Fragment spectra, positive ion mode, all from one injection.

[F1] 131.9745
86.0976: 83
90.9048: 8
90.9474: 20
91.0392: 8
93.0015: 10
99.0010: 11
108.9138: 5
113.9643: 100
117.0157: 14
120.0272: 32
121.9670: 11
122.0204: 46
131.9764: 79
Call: Probably not a sample metabolite as such: iron adduct ion, FeC2H6NO2+. This scan alone may not settle the call. It comes off at 14.0 min.

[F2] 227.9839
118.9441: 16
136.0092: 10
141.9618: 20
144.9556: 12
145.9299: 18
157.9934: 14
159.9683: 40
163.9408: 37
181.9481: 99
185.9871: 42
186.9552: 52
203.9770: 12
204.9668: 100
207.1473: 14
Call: Reads as inorganic or metal-containing ion. It comes off at 14.3 min.

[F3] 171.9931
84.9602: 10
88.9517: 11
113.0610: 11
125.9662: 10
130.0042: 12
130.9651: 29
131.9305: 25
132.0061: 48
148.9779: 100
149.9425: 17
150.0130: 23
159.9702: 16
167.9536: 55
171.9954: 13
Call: Reads as inorganic or metal-containing ion. It comes off at 13.8 min.

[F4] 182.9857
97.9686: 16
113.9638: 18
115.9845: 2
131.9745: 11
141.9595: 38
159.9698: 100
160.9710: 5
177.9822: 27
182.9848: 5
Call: Reads as inorganic or metal-containing ion. It comes off at 14.1 min.

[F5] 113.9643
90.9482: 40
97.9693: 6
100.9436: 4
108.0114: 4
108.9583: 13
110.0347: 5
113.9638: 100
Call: Reads as inorganic or metal-containing ion. It comes off at 14.1 min.

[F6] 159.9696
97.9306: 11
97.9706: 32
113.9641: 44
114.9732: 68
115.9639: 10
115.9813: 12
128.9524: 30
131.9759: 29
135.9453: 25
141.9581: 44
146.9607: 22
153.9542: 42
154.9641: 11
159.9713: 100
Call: Reads as inorganic or metal-containing ion. It comes off at 14.3 min.

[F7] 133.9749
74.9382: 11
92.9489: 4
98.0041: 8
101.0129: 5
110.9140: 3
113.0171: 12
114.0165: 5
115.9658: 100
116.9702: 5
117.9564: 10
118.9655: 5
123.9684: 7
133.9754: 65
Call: Reads as inorganic or metal-containing ion. It comes off at 13.2 min.

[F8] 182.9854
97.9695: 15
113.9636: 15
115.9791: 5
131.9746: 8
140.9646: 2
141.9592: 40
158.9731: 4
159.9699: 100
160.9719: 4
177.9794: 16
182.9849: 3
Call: Reads as inorganic or metal-containing ion. It comes off at 13.6 min.

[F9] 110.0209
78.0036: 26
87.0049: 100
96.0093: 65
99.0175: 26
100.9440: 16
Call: Probably not a sample metabolite as such: magnesium adduct ion, MgC2H4N3O+. This scan alone may not settle the call. It comes off at 14.9 min.

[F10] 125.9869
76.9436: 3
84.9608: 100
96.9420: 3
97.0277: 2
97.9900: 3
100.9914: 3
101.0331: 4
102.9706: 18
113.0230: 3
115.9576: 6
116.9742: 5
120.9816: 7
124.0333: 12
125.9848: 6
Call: Reads as inorganic or metal-containing ion. It comes off at 13.4 min.

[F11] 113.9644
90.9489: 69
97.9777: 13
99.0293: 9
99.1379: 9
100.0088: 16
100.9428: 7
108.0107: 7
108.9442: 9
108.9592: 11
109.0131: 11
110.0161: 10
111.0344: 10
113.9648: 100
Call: Reads as inorganic or metal-containing ion. This scan alone may not settle the call. It comes off at 13.4 min.

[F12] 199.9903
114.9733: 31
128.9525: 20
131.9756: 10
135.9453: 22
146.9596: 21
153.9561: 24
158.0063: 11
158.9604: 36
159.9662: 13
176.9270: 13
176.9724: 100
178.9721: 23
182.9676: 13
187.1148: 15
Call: Reads as inorganic or metal-containing ion. It comes off at 14.5 min.

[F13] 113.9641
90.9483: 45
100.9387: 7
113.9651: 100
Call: Probably not a sample metabolite as such: iron adduct ion, FeC2H4NO+. This scan alone may not settle the call. It comes off at 14.6 min.

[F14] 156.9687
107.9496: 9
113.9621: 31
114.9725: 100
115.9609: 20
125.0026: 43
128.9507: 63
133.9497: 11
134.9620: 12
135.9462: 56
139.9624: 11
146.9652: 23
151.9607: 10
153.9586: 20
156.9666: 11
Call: Reads as inorganic or metal-containing ion. It comes off at 14.1 min.

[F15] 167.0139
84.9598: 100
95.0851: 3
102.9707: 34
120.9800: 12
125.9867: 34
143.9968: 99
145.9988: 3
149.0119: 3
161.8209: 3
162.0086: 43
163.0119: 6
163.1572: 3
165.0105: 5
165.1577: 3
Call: Reads as inorganic or metal-containing ion. It comes off at 13.4 min.

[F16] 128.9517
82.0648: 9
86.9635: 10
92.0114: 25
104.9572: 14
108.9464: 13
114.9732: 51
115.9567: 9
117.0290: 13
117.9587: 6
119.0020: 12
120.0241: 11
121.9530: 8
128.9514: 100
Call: Reads as inorganic or metal-containing ion. This scan alone may not settle the call. It comes off at 13.8 min.

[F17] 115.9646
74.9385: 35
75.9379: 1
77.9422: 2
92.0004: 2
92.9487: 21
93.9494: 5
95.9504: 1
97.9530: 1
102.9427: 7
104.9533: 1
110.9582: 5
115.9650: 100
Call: Reads as inorganic or metal-containing ion. It comes off at 13.2 min.

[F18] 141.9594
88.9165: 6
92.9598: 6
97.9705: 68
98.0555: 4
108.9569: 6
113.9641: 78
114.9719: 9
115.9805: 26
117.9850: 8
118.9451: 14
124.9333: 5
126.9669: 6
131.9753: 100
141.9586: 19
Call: Reads as inorganic or metal-containing ion. It comes off at 14.1 min.

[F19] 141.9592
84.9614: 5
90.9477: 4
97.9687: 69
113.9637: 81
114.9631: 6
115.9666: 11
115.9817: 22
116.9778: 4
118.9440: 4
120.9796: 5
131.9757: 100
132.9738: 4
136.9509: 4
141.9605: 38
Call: Reads as inorganic or metal-containing ion. It comes off at 13.6 min.

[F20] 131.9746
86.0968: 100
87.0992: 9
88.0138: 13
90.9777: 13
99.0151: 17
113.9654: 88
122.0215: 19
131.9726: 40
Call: Reads as inorganic or metal-containing ion. This scan alone may not settle the call. It comes off at 14.6 min.

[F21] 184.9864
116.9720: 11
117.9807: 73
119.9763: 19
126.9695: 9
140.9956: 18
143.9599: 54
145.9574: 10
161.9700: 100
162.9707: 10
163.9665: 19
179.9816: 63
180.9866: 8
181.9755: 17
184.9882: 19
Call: Reads as inorganic or metal-containing ion. It comes off at 13.3 min.

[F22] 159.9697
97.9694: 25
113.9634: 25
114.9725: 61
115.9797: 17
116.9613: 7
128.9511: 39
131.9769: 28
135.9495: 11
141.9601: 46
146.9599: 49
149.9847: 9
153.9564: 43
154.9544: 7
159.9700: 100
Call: Reads as inorganic or metal-containing ion. It comes off at 13.6 min.

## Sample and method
Source: Mus musculus
MS platform: Bruker impact HD (Q-TOF)
Run details: time: embryonic day 17.5; material: placenta
Dataset: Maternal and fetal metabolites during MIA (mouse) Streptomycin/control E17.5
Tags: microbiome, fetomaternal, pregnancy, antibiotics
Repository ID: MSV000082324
